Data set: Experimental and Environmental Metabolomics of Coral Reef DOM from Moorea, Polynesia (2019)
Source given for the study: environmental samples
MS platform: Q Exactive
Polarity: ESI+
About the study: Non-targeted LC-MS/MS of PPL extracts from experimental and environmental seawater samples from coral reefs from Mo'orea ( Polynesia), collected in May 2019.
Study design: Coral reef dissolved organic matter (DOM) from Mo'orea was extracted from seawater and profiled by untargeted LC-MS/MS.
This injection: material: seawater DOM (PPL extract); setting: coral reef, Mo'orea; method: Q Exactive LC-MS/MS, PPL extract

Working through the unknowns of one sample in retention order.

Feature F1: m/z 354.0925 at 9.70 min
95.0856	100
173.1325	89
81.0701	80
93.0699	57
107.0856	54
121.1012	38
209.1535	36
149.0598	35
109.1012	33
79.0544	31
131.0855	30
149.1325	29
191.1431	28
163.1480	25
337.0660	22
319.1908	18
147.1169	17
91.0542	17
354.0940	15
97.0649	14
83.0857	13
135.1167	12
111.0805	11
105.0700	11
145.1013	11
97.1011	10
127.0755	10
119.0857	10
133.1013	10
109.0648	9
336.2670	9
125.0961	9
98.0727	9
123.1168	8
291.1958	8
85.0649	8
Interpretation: Neutral losses: NH3 to 337.0660. Fragments with one fitting formula: 149.1325 C11H17+, 147.1169 C11H15+, 145.1013 C11H13+, 135.1167 C10H15+, 133.1013 C10H13+, 131.0855 C10H11+, 127.0755 C7H11O2+, 125.0961 C8H13O+, 123.1168 C9H15+, 121.1012 C9H13+, 119.0857 C9H11+, 111.0805 C7H11O+, 109.1012 C8H13+, 109.0648 C7H9O+, 107.0856 C8H11+, 105.0700 C8H9+, 97.1011 C7H13+, 97.0649 C6H9O+, 95.0856 C7H11+, 93.0699 C7H9+, 91.0542 C7H7+, 85.0649 C5H9O+, 83.0857 C6H11+, 81.0701 C6H9+, 79.0544 C6H7+. Often a marker: 91.0542 (benzyl or tropylium); isomers are possible. Formula candidates: C17H21ClNO3S+ 0.43.

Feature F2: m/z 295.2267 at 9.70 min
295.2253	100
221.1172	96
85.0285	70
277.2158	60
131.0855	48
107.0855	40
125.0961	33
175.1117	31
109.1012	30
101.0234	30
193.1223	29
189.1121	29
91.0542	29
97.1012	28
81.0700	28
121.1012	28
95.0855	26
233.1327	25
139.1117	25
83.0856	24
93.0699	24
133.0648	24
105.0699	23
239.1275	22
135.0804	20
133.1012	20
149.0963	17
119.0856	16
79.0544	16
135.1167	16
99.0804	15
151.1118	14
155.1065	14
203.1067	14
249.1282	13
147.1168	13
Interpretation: Ion formula C18H31O3+; adduct and structure open. This scan alone may not settle the call.
Annotated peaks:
79.0544 C6H7+
81.0700 C6H9+
83.0856 C6H11+
85.0285 C4H5O2+
91.0542 C7H7+
93.0699 C7H9+
95.0855 C7H11+
97.1012 C7H13+
99.0804 C6H11O+
101.0234 C4H5O3+
105.0699 C8H9+
107.0855 C8H11+
109.1012 C8H13+
119.0856 C9H11+
121.1012 C9H13+
125.0961 C8H13O+
131.0855 C10H11+
133.0648 C9H9O+
133.1012 C10H13+
135.0804 C9H11O+
135.1167 C10H15+
139.1117 C9H15O+
147.1168 C11H15+
149.0963 C10H13O+
151.1118 C10H15O+
155.1065 C9H15O2+
193.1223 C12H17O2+
277.2158 C18H29O2+ (loss of H2O)
295.2253 C18H31O3+ precursor

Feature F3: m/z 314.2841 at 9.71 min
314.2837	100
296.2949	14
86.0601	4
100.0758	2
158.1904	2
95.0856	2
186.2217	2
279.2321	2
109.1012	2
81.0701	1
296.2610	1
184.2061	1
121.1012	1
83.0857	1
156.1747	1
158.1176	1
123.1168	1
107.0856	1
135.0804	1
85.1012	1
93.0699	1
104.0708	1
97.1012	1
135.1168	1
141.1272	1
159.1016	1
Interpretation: Ion formula probably C22H36N+. Another ion of the same compound would help confirm this.

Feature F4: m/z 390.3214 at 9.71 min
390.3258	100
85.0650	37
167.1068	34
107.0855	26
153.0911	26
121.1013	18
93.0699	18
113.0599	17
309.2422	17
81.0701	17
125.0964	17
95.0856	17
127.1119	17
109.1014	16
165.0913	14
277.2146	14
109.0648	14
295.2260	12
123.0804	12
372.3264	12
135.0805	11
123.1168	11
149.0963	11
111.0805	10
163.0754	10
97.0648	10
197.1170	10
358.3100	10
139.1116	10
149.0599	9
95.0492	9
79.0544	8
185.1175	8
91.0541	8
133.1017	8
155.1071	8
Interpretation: Formula candidates: C21H44NO5+ 0.76. Under C21H44NO5+: peaks explained: 309.2422 C19H33O3+, 197.1170 C11H17O3+, 185.1175 C10H17O3+, 167.1068 C10H15O2+, 165.0913 C10H13O2+, 163.0754 C10H11O2+, 155.1071 C9H15O2+, 153.0911 C9H13O2+, 149.0963 C10H13O+, 149.0599 C9H9O2+, 139.1116 C9H15O+, 135.0805 C9H11O+, 133.1017 C10H13+, 127.1119 C8H15O+, 125.0964 C8H13O+, 123.1168 C9H15+, 123.0804 C8H11O+, 121.1013 C9H13+, 113.0599 C6H9O2+, 111.0805 C7H11O+, 109.1014 C8H13+, 109.0648 C7H9O+, 107.0855 C8H11+, 97.0648 C6H9O+, 95.0856 C7H11+, 95.0492 C6H7O+, 93.0699 C7H9+, 91.0541 C7H7+, 85.0650 C5H9O+, 81.0701 C6H9+, 79.0544 C6H7+.

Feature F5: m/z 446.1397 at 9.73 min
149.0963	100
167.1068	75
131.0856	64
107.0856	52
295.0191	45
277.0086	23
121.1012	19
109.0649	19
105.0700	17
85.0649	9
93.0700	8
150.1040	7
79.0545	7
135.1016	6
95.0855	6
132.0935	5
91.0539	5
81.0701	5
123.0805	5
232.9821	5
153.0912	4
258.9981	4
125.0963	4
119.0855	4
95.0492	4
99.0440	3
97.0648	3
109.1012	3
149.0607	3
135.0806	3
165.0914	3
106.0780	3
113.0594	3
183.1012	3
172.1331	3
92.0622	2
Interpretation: Fragments with one fitting formula: 167.1068 C10H15O2+, 149.0963 C10H13O+, 135.1016 C6H15O3+, 131.0856 C10H11+, 123.0805 C8H11O+, 121.1012 C9H13+, 109.0649 C7H9O+, 107.0856 C8H11+, 105.0700 C8H9+, 95.0855 C7H11+, 93.0700 C7H9+, 91.0539 C7H7+, 85.0649 C5H9O+, 81.0701 C6H9+, 79.0545 C6H7+.

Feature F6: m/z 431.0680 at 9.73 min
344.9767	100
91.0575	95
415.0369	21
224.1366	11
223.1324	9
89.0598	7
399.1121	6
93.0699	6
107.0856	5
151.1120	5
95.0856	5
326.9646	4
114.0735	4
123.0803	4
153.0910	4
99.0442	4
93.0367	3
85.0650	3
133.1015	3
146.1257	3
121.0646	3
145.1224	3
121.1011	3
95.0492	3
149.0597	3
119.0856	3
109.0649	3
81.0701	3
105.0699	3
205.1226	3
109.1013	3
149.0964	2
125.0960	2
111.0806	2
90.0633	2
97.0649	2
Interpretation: Fragments with one fitting formula: 107.0856 C8H11+, 93.0699 C7H9+, 89.0598 C4H9O2+.

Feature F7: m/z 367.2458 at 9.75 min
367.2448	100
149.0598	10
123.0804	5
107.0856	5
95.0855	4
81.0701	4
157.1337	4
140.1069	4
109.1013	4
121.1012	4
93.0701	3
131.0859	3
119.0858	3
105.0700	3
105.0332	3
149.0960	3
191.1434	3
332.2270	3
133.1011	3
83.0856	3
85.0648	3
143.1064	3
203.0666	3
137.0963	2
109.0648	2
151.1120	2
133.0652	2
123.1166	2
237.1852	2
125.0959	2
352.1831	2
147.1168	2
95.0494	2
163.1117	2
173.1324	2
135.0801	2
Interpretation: Likely formula C19H36O5 ([M+Na]+, ion C19H36NaO5+). Another ion of the same compound would help confirm this.
Annotated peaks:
81.0701 C6H9+
83.0856 C6H11+
85.0648 C5H9O+
93.0701 C7H9+
95.0494 C6H7O+
95.0855 C7H11+
105.0332 C7H5O+
105.0700 C8H9+
107.0856 C8H11+
109.0648 C7H9O+
109.1013 C8H13+
119.0858 C9H11+
121.1012 C9H13+
123.0804 C8H11O+
123.1166 C9H15+
125.0959 C8H13O+
131.0859 C10H11+
133.0652 C9H9O+
133.1011 C10H13+
135.0801 C9H11O+
137.0963 C9H13O+
143.1064 C8H15O2+
147.1168 C11H15+
149.0598 C9H9O2+
149.0960 C10H13O+
151.1120 C10H15O+
163.1117 C11H15O+
173.1324 C13H17+
191.1434 C13H19O+
237.1852 C15H25O2+
367.2448 C19H36NaO5+ precursor

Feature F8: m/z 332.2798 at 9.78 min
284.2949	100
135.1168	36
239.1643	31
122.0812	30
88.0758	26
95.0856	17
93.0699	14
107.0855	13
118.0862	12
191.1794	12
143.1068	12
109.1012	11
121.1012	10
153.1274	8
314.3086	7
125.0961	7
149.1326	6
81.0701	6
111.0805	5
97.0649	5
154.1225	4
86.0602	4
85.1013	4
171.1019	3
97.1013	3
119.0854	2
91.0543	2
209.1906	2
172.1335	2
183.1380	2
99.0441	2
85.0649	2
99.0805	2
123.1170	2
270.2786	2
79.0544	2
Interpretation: Ion formula probably C18H38NO4+.
Annotated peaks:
81.0701 C6H9+
93.0699 C7H9+
95.0856 C7H11+
97.0649 C6H9O+
107.0855 C8H11+
109.1012 C8H13+
111.0805 C7H11O+
121.1012 C9H13+
125.0961 C8H13O+
135.1168 C10H15+
143.1068 C8H15O2+
149.1326 C11H17+
153.1274 C10H17O+
154.1225 C9H16NO+

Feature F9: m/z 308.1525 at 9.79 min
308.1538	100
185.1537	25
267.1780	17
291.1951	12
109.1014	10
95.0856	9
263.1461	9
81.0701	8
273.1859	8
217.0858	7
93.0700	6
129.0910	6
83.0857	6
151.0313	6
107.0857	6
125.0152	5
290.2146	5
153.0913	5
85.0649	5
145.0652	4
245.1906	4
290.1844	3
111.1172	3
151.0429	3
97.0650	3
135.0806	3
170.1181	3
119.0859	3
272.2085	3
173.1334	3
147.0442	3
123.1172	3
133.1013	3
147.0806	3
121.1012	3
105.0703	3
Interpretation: Ion formula probably C16H23ClN3O+.

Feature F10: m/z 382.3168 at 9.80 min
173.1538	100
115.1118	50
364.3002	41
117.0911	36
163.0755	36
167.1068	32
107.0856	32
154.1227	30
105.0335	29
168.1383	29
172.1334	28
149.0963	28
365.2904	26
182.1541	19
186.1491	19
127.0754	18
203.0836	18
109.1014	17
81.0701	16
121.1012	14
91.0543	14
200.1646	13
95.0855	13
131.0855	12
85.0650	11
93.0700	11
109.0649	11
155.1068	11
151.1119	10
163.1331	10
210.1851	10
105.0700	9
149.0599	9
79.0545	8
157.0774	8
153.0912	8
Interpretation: Neutral losses: NH3 to 365.2904. Fragments with one fitting formula: 173.1538 C10H21O2+, 172.1334 C9H18NO2+, 168.1383 C10H18NO+, 167.1068 C10H15O2+, 163.1331 C8H19O3+, 155.1068 C9H15O2+, 154.1227 C9H16NO+, 153.0912 C9H13O2+, 151.1119 C10H15O+, 149.0963 C10H13O+, 131.0855 C10H11+, 127.0754 C7H11O2+, 121.1012 C9H13+, 117.0911 C6H13O2+, 115.1118 C7H15O+, 109.1014 C8H13+, 109.0649 C7H9O+, 107.0856 C8H11+, 105.0700 C8H9+, 95.0855 C7H11+, 93.0700 C7H9+, 91.0543 C7H7+, 85.0650 C5H9O+, 81.0701 C6H9+, 79.0545 C6H7+.

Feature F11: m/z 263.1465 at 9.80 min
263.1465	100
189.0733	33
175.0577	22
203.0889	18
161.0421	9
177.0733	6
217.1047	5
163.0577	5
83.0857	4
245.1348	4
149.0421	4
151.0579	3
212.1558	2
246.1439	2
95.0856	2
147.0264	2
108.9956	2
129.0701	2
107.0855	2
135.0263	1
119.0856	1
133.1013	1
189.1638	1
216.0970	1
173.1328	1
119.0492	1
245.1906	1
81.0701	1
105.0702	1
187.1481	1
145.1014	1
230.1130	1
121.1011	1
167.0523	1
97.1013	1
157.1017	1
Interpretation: Likely formula C16H22OS ([M+H]+, ion C16H23OS+).
Annotated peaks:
81.0701 C6H9+
83.0857 C6H11+
95.0856 C7H11+
107.0855 C8H11+
119.0492 C8H7O+
119.0856 C9H11+
129.0701 C10H9+
133.1013 C10H13+
135.0263 C8H7S+
147.0264 C9H7S+
149.0421 C9H9S+
151.0579 C9H11S+
161.0421 C10H9S+
163.0577 C10H11S+
173.1328 C13H17+ (loss of C3H6OS)
175.0577 C11H11S+ (loss of C5H12O)
177.0733 C11H13S+ (loss of C5H10O)
189.0733 C12H13S+ (loss of C4H10O)
189.1638 C14H21+ (loss of C2H2OS)
203.0889 C13H15S+ (loss of C3H8O)
217.1047 C14H17S+ (loss of C2H6O)
263.1465 C16H23OS+ precursor
Ranked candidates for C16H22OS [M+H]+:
CC1(C)CCCC2(C)c3ccccc3S(=O)CC12 (in silico), p=0.11
none of these, p=0.89

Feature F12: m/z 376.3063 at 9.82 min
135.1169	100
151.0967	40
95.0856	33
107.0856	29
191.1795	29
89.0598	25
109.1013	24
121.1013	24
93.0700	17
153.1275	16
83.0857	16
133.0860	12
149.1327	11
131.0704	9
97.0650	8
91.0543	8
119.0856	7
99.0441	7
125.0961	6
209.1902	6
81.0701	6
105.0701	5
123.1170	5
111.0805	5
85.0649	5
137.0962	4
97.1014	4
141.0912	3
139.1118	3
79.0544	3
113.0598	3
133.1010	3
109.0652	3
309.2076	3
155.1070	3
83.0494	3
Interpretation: Formula candidates: C20H42NO5+ 0.78. Under C20H42NO5+: main product ions: 191.1795 C14H23+, 153.1275 C10H17O+, 151.0967 C6H15O4+, 149.1327 C11H17+, 135.1169 C10H15+, 131.0704 C6H11O3+, 125.0961 C8H13O+, 123.1170 C9H15+, 121.1013 C9H13+, 119.0856 C9H11+, 111.0805 C7H11O+, 109.1013 C8H13+, 107.0856 C8H11+, 105.0701 C8H9+, 99.0441 C5H7O2+, 97.0650 C6H9O+, 95.0856 C7H11+, 93.0700 C7H9+, 91.0543 C7H7+, 85.0649 C5H9O+, 83.0857 C6H11+, 81.0701 C6H9+.

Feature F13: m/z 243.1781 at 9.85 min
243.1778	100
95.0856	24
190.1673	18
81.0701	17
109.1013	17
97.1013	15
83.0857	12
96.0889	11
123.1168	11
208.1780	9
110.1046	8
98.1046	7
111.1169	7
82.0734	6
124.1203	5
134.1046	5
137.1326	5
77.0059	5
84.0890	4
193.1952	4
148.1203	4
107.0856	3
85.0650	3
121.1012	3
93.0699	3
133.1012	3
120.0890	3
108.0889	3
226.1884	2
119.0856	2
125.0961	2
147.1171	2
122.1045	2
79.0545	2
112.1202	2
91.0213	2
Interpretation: Likely formula C14H26OS ([M+H]+, ion C14H27OS+). This scan alone may not settle the call.
Annotated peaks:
77.0059 C2H5OS+
79.0545 C6H7+
81.0701 C6H9+
83.0857 C6H11+
85.0650 C5H9O+
91.0213 C3H7OS+
93.0699 C7H9+
95.0856 C7H11+
97.1013 C7H13+
107.0856 C8H11+
109.1013 C8H13+
111.1169 C8H15+
119.0856 C9H11+
121.1012 C9H13+
123.1168 C9H15+
125.0961 C8H13O+
133.1012 C10H13+
137.1326 C10H17+
147.1171 C11H15+ (loss of C3H12OS)
193.1952 C14H25+ (loss of H2OS)
243.1778 C14H27OS+ precursor

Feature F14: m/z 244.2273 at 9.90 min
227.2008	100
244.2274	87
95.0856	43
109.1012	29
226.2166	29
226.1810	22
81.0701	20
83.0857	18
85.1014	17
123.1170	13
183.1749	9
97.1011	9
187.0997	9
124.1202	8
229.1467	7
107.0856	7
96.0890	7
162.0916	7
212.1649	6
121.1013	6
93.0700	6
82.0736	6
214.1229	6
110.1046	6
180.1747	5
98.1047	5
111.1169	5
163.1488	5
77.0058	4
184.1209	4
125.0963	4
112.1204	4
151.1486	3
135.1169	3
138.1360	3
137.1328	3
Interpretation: [M+H]+ of C14H29NO2; probably N-lauroylethanolamine, CCCCCCCCCCCC(=O)NCCO or a near isomer. Class: Organonitrogen compounds.
Annotated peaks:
81.0701 C6H9+
83.0857 C6H11+
85.1014 C6H13+
93.0700 C7H9+
95.0856 C7H11+
97.1011 C7H13+
107.0856 C8H11+
109.1012 C8H13+
111.1169 C8H15+
121.1013 C9H13+
123.1170 C9H15+
163.1488 C12H19+ (loss of C2H11NO2)
180.1747 C12H22N+ (loss of C2H8O2)
183.1749 C12H23O+ (loss of C2H7NO)
226.2166 C14H28NO+ (loss of H2O)
227.2008 C14H27O2+ (loss of NH3)
244.2274 C14H30NO2+ precursor

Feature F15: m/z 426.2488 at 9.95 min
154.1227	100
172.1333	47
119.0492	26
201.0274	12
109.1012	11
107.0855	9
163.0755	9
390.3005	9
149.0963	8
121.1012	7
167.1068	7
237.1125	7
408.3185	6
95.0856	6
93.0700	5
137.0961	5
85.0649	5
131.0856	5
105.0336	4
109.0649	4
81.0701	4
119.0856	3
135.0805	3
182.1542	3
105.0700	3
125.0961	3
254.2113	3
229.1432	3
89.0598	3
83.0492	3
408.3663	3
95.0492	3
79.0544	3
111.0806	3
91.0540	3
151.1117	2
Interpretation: Ion formula probably C22H36NO7+. This scan alone may not settle the call.
Annotated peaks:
81.0701 C6H9+
85.0649 C5H9O+
93.0700 C7H9+
95.0856 C7H11+
105.0336 C7H5O+
107.0855 C8H11+
109.0649 C7H9O+
109.1012 C8H13+
119.0492 C8H7O+
121.1012 C9H13+
131.0856 C10H11+
137.0961 C9H13O+
149.0963 C10H13O+
154.1227 C9H16NO+
163.0755 C10H11O2+
167.1068 C10H15O2+
172.1333 C9H18NO2+
201.0274 C7H7NO6+•
237.1125 C13H17O4+

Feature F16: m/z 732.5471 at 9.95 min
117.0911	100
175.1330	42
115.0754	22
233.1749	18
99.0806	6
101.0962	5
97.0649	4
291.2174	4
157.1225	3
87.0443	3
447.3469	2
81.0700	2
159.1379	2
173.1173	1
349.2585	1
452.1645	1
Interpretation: [M+NH4]+ of C36H74O13, probably PPG (12), CC(O)COC(C)COC(C)COC(C)COC(C)COC(C)COC(C)COC(C)COC(C)COC(C)COC(C)COC(C)CO. Class: Organooxygen compounds.
Annotated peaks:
99.0806 C6H11O+
101.0962 C6H13O+
115.0754 C6H11O2+
117.0911 C6H13O2+
175.1330 C9H19O3+
233.1749 C12H25O4+
Ranked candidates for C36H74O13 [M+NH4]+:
PPG (12), CC(O)COC(C)COC(C)COC(C)COC(C)COC(C)COC(C)COC(C)COC(C)COC(C)COC(C)COC(C)CO, p=0.89
none of these, p=0.11
